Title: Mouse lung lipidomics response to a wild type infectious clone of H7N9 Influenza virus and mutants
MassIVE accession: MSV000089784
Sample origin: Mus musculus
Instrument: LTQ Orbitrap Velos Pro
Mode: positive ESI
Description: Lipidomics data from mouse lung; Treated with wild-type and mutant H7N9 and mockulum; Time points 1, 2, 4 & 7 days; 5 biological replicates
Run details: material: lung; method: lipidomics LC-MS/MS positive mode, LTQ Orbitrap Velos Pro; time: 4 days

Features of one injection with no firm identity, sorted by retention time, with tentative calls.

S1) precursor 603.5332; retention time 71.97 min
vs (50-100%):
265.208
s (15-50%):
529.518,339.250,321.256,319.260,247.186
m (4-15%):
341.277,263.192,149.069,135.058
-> Composition C39H71O4+; not identified further. A better scan would help confirm this.

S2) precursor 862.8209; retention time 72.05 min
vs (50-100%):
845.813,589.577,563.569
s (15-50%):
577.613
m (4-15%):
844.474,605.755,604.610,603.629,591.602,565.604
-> Ion formula probably C55H108NO5+. A better scan would help confirm this.

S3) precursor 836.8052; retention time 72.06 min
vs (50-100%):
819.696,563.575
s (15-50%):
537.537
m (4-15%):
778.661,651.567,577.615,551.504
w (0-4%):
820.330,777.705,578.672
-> Composition C53H106NO5+; not identified further. A better scan would help confirm this.

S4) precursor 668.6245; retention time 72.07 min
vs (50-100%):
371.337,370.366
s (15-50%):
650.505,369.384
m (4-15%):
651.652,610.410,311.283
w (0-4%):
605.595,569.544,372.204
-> Ion formula probably C45H80NO2+. What was isolated is the M+2 isotope of that ion.

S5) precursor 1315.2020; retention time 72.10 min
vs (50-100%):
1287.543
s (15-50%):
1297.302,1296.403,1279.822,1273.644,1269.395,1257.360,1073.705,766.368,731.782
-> Ion formula probably C90H156NO4+. This ion alone may not settle the call. Much of the strong signal is not assigned to this ion.

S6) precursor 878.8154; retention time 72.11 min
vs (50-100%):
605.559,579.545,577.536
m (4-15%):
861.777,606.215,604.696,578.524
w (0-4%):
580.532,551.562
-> Ion formula probably C55H108NO6+.

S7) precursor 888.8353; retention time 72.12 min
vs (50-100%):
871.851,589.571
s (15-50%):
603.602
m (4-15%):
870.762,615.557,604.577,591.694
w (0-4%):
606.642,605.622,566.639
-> Ion formula probably C57H110NO5+. A better scan would help confirm this.

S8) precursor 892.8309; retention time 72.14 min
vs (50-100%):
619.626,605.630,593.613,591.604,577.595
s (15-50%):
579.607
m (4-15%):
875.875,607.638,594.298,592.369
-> Ion formula probably C56H110NO6+. A better scan would help confirm this.

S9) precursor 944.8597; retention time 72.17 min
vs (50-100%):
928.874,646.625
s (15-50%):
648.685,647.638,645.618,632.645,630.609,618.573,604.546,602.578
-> Ion formula probably C60H114NO6+. A better scan would help confirm this.

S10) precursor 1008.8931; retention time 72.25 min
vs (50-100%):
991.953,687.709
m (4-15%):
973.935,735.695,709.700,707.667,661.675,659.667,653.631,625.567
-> Composition C65H118NO6+; not identified further. A better scan would help confirm this. Much of the strong signal is not assigned to this ion.

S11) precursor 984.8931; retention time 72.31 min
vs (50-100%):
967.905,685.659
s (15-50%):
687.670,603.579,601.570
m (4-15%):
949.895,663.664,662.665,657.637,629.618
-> Ion formula probably C63H118NO6+. A better scan would help confirm this.

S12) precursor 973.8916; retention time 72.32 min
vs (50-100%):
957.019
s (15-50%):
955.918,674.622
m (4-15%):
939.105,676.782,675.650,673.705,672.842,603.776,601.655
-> Ion formula probably C61H117N2O6+. This ion alone may not settle the call.

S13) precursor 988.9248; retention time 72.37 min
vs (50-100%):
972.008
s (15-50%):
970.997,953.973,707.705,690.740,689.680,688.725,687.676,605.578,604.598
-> Ion formula probably C63H122NO6+.

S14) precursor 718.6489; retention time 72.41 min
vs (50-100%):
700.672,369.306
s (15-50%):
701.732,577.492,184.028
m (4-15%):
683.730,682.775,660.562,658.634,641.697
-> Ion formula probably C49H84NO2+. A better scan would help confirm this.

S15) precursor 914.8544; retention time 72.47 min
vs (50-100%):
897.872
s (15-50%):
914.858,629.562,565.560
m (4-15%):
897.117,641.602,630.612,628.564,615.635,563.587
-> Ion formula probably C59H112NO5+. A better scan would help confirm this.

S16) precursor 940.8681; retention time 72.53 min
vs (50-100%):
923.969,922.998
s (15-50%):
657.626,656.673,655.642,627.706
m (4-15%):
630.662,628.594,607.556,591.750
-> Ion formula probably C61H114NO5+. This ion alone may not settle the call.

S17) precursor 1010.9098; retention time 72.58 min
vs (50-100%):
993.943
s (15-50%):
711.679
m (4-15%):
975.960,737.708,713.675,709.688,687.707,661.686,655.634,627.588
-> Composition C65H120NO6+; not identified further. A better scan would help confirm this. Much of the strong signal is not assigned to this ion.

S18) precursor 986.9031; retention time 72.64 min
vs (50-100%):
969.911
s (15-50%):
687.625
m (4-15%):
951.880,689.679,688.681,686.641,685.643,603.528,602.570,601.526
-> Ion formula probably C63H118NO6+. What was isolated is the M+2 isotope of that ion.

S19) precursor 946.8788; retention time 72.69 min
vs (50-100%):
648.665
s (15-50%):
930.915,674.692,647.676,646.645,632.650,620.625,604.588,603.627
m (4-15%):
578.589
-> Composition C60H116NO6+; not identified further.

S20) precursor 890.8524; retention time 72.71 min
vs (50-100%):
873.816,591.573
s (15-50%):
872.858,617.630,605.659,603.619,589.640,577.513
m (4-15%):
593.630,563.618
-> Ion formula probably C57H112NO5+.

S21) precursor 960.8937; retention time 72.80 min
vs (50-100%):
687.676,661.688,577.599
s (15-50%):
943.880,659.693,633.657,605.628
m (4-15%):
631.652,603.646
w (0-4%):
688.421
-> Ion formula probably C61H118NO6+.

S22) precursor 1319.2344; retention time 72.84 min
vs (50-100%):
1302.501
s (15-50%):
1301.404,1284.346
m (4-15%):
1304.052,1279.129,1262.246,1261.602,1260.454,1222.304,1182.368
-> Ion formula probably C90H160NO4+. This ion alone may not settle the call. Much of the strong signal is not assigned to this ion.

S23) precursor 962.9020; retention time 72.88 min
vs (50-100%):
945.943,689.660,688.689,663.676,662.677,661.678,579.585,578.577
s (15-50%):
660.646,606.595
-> Ion formula probably C61H118NO6+. What was isolated is the M+2 isotope of that ion.

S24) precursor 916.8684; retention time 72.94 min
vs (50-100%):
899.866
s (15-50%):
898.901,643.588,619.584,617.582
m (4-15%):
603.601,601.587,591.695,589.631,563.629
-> Ion formula probably C59H114NO5+.

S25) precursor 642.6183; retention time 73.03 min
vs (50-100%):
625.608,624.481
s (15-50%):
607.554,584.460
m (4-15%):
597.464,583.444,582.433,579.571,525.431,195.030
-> Ion formula probably C43H80NO2+.

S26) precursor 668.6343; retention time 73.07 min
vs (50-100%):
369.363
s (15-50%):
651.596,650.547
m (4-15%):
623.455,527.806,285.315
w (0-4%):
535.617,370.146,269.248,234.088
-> Ion formula probably C45H82NO2+. A better scan would help confirm this.

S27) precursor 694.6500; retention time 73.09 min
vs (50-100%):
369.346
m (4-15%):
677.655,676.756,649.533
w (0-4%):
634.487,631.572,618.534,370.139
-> Ion formula probably C47H84NO2+. Much of the strong signal is not assigned to this ion.

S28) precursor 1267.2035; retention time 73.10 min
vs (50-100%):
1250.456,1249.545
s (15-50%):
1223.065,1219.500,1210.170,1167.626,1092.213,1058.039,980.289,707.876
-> Ion formula probably C86H156NO4+. This ion alone may not settle the call.

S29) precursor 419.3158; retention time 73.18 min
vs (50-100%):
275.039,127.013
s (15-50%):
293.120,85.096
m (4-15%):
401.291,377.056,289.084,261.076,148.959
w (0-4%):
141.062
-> Composition C26H43O4+; not identified further. A better scan would help confirm this. Much of the strong signal is not assigned to this ion.

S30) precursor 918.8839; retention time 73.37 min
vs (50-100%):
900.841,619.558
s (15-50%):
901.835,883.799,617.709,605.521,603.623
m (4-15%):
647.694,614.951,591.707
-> Ion formula probably C59H116NO5+. A better scan would help confirm this.
